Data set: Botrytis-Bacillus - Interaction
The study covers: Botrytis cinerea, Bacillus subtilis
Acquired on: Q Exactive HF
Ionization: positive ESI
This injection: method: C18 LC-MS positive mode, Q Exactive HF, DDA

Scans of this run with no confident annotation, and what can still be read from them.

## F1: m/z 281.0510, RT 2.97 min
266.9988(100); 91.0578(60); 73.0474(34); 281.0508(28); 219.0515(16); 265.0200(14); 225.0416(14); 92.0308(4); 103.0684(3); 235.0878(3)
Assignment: Likely siloxane background ion. (p = 0.95)

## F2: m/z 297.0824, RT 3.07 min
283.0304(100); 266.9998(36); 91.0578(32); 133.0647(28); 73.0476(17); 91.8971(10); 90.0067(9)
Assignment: Likely metal adduct ion. (p = 0.52)

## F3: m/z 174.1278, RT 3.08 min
174.1277(100) "C12H16N+ (precursor)"; 118.0733(33); 132.0808(30) "C9H10N+"; 60.0450(8); 118.0651(8) "C8H8N+"; 159.1046(6) "C11H13N+•"; 57.0705(6) "C4H9+"; 145.0884(6) "C10H11N+•"; 88.0220(5); 116.0576(5)
Assignment: Composition C12H16N+; not identified further. (p = 0.94)
